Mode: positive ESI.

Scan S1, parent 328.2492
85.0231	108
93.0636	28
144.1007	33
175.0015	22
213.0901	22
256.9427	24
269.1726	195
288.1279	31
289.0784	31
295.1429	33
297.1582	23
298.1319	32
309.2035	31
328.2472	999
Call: Ion formula C18H34NO4+; adduct and structure open. A better scan would help confirm this. Retention 213 s.

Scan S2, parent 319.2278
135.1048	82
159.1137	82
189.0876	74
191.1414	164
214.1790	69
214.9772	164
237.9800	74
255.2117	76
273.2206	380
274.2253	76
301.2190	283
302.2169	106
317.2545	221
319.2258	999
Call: Ion formula C20H31O3+; adduct and structure open. Retention 214 s.

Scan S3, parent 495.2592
192.1401	18
255.2126	14
273.2206	130 (C19H29O+)
274.2254	13
283.2103	28
285.2558	20
301.2143	53 (C20H29O2+)
303.2174	17
313.0473	13
319.1697	14
319.2266	999 (C20H31O3+)
320.2319	145
321.2369	24
337.2362	22
Call: Ion formula probably C26H39O9+. Retention 214 s.
Candidates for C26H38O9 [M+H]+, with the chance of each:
  CC12CCC3C(CCC4C(C)(C(=O)OC5OC(C(=O)O)C(O)C(O)C5O)CCCC34C)(CC1=O)C2 (in silico): 0.13
  none of these: 0.87

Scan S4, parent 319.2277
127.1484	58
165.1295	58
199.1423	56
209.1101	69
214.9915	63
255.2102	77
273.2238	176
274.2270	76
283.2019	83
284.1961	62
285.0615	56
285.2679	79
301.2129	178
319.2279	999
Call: Ion formula C20H31O3+; adduct and structure open. Retention 215 s.

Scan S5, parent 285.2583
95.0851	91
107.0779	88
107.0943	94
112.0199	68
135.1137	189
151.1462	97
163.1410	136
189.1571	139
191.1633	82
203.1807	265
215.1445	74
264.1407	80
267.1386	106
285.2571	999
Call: Ion formula probably C21H33+. A better scan would help confirm this. Retention 216 s.

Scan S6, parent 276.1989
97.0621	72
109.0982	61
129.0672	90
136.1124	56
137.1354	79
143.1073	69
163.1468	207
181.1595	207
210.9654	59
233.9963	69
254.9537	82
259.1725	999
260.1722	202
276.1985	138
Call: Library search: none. Candidate ion formulas, none certain: C14H30NO2S+ (score 0.60, explains 45%). Top candidate: [M+H]+ of C14H29NO2S. Assuming C14H30NO2S+: peaks explained: 259.1725 C14H27O2S+, 181.1595 C12H21O+, 163.1468 C12H19+, 143.1073 C8H15O2+, 136.1124 C9H14N+. Neutral losses: NH3 to 259.1725. Retention 216 s.

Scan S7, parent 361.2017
179.1093	131
221.0851	70
228.1126	79
287.1291	574 (C17H19O4+ (C4H10O lost))
288.1305	133
301.1433	79 (C18H21O4+ (C3H8O lost))
314.1855	84
324.1661	72
325.1770	175 (C21H25O3+ (2 H2O lost))
341.1726	287
343.1902	999 (C21H27O4+ (H2O lost))
344.1988	135
359.1896	296
361.2010	142 (C21H29O5+ precursor)
Call: Ion C21H29O5+, likely [M+H]+ of C21H28O5; structure open. Retention 223 s.
Candidates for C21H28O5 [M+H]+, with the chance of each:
  Cortisone, CC12CCC(=O)C=C1CCC1C2C(=O)CC2(C)C1CCC2(O)C(=O)CO: 0.07
  aldosterone hemiacetal, CC12CCC(=O)C=C1CCC1C2C2CC3(C(O)O2)C(C(=O)CO)CCC13: 0.04
  none of these: 0.89

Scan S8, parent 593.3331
180.0992	475
181.0972	87 (C9H13N2O2+)
303.1705	999
304.1518	55
304.1781	79 (C20H22N3+)
343.1686	57 (C24H23O2+)
344.1742	79 (C22H22N3O+)
363.3098	68
468.2539	168 (C31H34NO3+)
469.2540	70 (C28H37O6+)
485.5342	70
489.4163	59
563.1981	51
593.3331	288 (C33H45N4O6+ precursor)
Call: Ion C33H45N4O6+, likely [M+H]+ of C33H44N4O6; structure open. Class: Tetrapyrroles and derivatives. Retention 223 s.
Candidates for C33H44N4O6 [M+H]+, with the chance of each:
  Urobilinogen, CCC1=C(C)C(Cc2[nH]c(Cc3[nH]c(CC4NC(=O)C(C)=C4CC)c(C)c3CCC(=O)O)c(CCC(=O)O)c2C)NC1=O: 0.47
  CCC1=C(C)C(Cc2[nH]c(Cc3[nH]c(CC4NC(=O)C(CC)=C4C)c(C)c3CCC(=O)O)c(CCC(=O)O)c2C)NC1=O: 0.05
  CCC1=C(C)C(Cc2[nH]c(Cc3[nH]c(C=C4NC(=O)C(C)C4CC)c(C)c3CCC(=O)O)c(CCC(=O)O)c2C)NC1=O: 0.03
  none of these: 0.45

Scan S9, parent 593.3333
180.1032	235
301.1588	60 (C22H21O+)
303.1689	999 (C17H23N2O3+)
304.1779	95 (C20H22N3+)
343.1728	75 (C18H23N4O3+)
397.3128	37
399.3295	40
455.1604	37
460.0669	38
467.2509	66 (C27H35N2O5+)
468.2484	151
486.2166	42
491.0159	45
503.9809	36
Call: Tentatively Urobilinogen, CCC1=C(C)C(Cc2[nH]c(Cc3[nH]c(CC4NC(=O)C(C)=C4CC)c(C)c3CCC(=O)O)c(CCC(=O)O)c2C)NC1=O (C33H44N4O6, [M+H]+). Class: Tetrapyrroles and derivatives. Retention 224 s.
Candidates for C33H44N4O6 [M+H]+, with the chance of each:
  Urobilinogen, CCC1=C(C)C(Cc2[nH]c(Cc3[nH]c(CC4NC(=O)C(C)=C4CC)c(C)c3CCC(=O)O)c(CCC(=O)O)c2C)NC1=O: 0.66
  CCC1=C(C)C(Cc2[nH]c(Cc3[nH]c(CC4NC(=O)C(CC)=C4C)c(C)c3CCC(=O)O)c(CCC(=O)O)c2C)NC1=O: 0.06
  none of these: 0.28

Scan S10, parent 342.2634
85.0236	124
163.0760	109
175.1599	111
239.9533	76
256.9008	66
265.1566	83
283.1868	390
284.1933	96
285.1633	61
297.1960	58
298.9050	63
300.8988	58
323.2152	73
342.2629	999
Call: Ion formula probably C19H36NO4+. Retention 225 s.

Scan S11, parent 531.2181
145.0255	29 (C7H6NaO2+)
161.0866	26
245.1393	27 (C12H21O5+)
309.1850	91 (C21H25O2+)
310.1839	32
353.2189	29
355.1895	386
356.1897	78
405.1623	24
413.1605	39 (C23H25O7+)
441.0103	24
485.2234	60
529.2346	27
531.2186	999 (C26H36NaO10+ precursor)
Call: Ion formula probably C26H36NaO10+. A better scan would help confirm this. Retention 227 s.

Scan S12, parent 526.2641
159.0225	150
205.1240	288
285.1927	91
287.2018	877 (C19H27O2+)
313.2159	185 (C21H29O2+)
334.2083	200
353.2137	298 (C16H33O8+)
355.1788	138
463.2291	999 (C25H35O8+ (CH5NO2 lost))
464.2365	313
489.2506	119
490.2538	132
505.1575	88
505.2135	88
Call: Ion C26H40NO10+, likely [M+NH4]+ of C26H36O10; structure open. A better scan would help confirm this. Retention 228 s.

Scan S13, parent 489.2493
159.0260	26
193.1231	40
219.1357	32
245.1543	25
271.1715	29
281.1433	22
313.2172	999 (C21H29O2+)
314.2175	146
325.2199	91
327.2222	20
338.1039	23
378.2207	27
471.2330	41 (C27H35O7+ (H2O lost))
489.2498	541 (C27H37O8+ precursor)
Call: Ion formula probably C27H37O8+. Retention 228 s.

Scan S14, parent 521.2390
105.0640	98
257.1162	75 (C16H17O3+)
292.8565	80
299.2120	127
327.1979	318
328.1989	96
343.1809	72
344.8770	80
345.2031	999 (C21H29O4+)
346.2080	238
454.9822	104
457.9590	70
491.5241	88
503.2348	212
Call: Ion C27H37O10+, likely [M+H]+ of C27H36O10; structure open. A better scan would help confirm this. Retention 236 s.
Candidates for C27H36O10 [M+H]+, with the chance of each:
  CCCCCc1cc(O)c2c(c1)OC(C)(C)C1CCC(C(=O)OC3OC(C(=O)O)C(O)C(O)C3O)=CC21: 0.20
  CCCCCc1cc(OC2OC(C(=O)O)C(O)C(O)C2O)c2c(c1)OC(C)(C)C1CCC(C(=O)O)=CC21: 0.03
  none of these: 0.77

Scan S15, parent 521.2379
181.1203	60 (C11H17O2+)
193.1213	123 (C12H17O2+)
297.1902	77 (C13H29O7+)
299.1986	99 (C20H27O2+)
327.1965	999
328.2000	146
345.2083	710
346.2159	103
347.2233	152 (C21H31O4+)
348.2287	59
485.2209	84
503.2287	277 (C27H35O9+ (H2O lost))
504.2283	122
521.2397	111 (C27H37O10+ precursor)
Call: Ion formula probably C27H37O10+. Retention 239 s.
Candidates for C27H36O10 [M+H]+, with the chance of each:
  CCCCCc1cc(O)c2c(c1)OC(C)(C)C1CCC(C(=O)OC3OC(C(=O)O)C(O)C(O)C3O)=CC21: 0.20
  none of these: 0.80

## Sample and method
Sample origin: Homo sapiens
Acquired on: maXis
Study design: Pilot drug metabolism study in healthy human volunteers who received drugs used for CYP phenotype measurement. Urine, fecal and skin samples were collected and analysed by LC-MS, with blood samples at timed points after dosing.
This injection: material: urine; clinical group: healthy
Data set: DrugMetabolism
